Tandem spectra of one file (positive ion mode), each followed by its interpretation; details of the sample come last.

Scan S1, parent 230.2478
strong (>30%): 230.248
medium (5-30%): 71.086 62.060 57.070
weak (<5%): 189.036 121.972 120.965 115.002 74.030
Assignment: Ion C14H32NO+, likely [M+H]+ of C14H31NO; structure open. Estimated probability 0.84. Elutes at 6.0 min.
Structure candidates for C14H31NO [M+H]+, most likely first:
2-(dodecan-2-ylamino)ethanol, CCCCCCCCCCC(C)NCCO, p=0.06
2-dodecoxyethanamine, CCCCCCCCCCCCOCCN, p=0.04
something else, p=0.90
Fragment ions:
m/z 230.248 C14H32NO+ (precursor)
m/z 71.086 C5H11+ (loss of C9H21NO)
m/z 62.060 C2H8NO+ (loss of C12H24)
m/z 57.070 C4H9+ (loss of C10H23NO)

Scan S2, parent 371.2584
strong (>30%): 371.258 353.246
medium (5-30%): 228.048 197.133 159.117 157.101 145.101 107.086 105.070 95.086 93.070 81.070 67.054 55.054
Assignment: Fragments with one fitting formula: 159.117 C12H15+, 157.101 C12H13+, 145.101 C11H13+, 107.086 C8H11+, 105.070 C8H9+, 95.086 C7H11+, 93.070 C7H9+, 81.070 C6H9+, 67.054 C5H7+, 55.054 C4H7+. Elutes at 6.0 min.

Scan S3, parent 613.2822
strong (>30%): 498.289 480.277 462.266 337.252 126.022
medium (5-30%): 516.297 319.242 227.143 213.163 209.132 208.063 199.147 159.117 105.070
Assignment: Composition C26H49N2O10S2+; not identified further. Likely class: Steroids and steroid derivatives. Estimated probability 0.97. Elutes at 6.0 min.
Fragment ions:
m/z 227.143 C16H19O+
m/z 213.163 C16H21+
m/z 208.063 C7H14NO4S+
m/z 199.147 C15H19+
m/z 159.117 C12H15+
m/z 126.022 C2H8NO3S+
m/z 105.070 C8H9+

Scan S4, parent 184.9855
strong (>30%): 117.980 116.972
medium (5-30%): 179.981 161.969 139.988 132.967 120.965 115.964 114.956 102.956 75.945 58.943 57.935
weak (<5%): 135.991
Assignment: Reads as inorganic or metal-containing ion. Estimated probability 0.80. Elutes at 6.0 min.

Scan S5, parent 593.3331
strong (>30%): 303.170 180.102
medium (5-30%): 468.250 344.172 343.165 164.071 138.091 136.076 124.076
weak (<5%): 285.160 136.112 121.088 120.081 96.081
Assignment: [M+H]+ of C33H44N4O6, probably Urobilinogen, CCC1=C(C)C(Cc2[nH]c(Cc3[nH]c(CC4NC(=O)C(C)=C4CC)c(C)c3CCC(=O)O)c(CCC(=O)O)c2C)NC1=O. Likely class: Tetrapyrroles and derivatives. Estimated probability 0.71. Elutes at 6.0 min.
Structure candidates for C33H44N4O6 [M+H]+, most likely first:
Urobilinogen, CCC1=C(C)C(Cc2[nH]c(Cc3[nH]c(CC4NC(=O)C(C)=C4CC)c(C)c3CCC(=O)O)c(CCC(=O)O)c2C)NC1=O, p=0.71
CCC1=C(C)C(Cc2[nH]c(Cc3[nH]c(CC4NC(=O)C(CC)=C4C)c(C)c3CCC(=O)O)c(CCC(=O)O)c2C)NC1=O, p=0.06
something else, p=0.23
Fragment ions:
m/z 468.250 C26H34N3O5+ (loss of C7H11NO)
m/z 343.165 C19H23N2O4+
m/z 303.170 C17H23N2O3+
m/z 180.102 C10H14NO2+
m/z 164.071 C9H10NO2+
m/z 138.091 C8H12NO+
m/z 136.076 C8H10NO+
m/z 124.076 C7H10NO+
m/z 120.081 C8H10N+

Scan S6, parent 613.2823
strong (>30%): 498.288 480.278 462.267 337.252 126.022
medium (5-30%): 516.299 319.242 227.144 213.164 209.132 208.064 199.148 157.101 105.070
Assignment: Composition C26H49N2O10S2+; not identified further. Estimated probability 0.97. Elutes at 6.0 min.
Fragment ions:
m/z 516.299 C26H46NO7S+ (loss of H3NO3S)
m/z 480.278 C22H42NO10+ (loss of C4H7NS2)
m/z 227.144 C16H19O+
m/z 213.164 C16H21+
m/z 208.064 C7H14NO4S+
m/z 199.148 C15H19+
m/z 157.101 C12H13+
m/z 126.022 C2H8NO3S+
m/z 105.070 C8H9+

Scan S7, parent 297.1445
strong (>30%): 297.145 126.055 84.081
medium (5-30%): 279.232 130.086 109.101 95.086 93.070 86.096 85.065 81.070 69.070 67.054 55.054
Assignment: Ion formula probably C14H21N2O5+. Estimated probability 0.57. Elutes at 6.0 min.
Structure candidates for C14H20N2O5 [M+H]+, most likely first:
CC(=O)NC(CCCCn1ccc(=O)c(O)c1C)C(=O)O (in silico), p=0.09
CC(=O)NC(CCCCn1cc(O)c(=O)cc1C)C(=O)O (in silico), p=0.04
something else, p=0.87
Fragment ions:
m/z 297.145 C14H21N2O5+ (precursor)
m/z 130.086 C6H12NO2+ (loss of C8H9NO3)
m/z 126.055 C6H8NO2+ (loss of C8H13NO3)
m/z 109.101 C8H13+ (loss of C6H8N2O5)
m/z 95.086 C7H11+
m/z 93.070 C7H9+
m/z 86.096 C5H12N+
m/z 85.065 C5H9O+
m/z 84.081 C5H10N+
m/z 81.070 C6H9+
m/z 69.070 C5H9+
m/z 67.054 C5H7+
m/z 55.054 C4H7+

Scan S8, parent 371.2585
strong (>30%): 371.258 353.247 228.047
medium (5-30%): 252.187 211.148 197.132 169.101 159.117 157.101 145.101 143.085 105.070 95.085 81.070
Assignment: Precursor loses H2O to 353.247. Fragments with one fitting formula: 169.101 C13H13+, 159.117 C12H15+, 157.101 C12H13+, 145.101 C11H13+, 143.085 C11H11+, 105.070 C8H9+, 95.085 C7H11+, 81.070 C6H9+. Elutes at 6.0 min.

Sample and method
Species: Mus musculus
Acquired on: Q Exactive
This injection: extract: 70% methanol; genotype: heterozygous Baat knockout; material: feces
Data set: BAAT knockout mouse metabolome
Keywords: Mouse, bile acid, BAAT
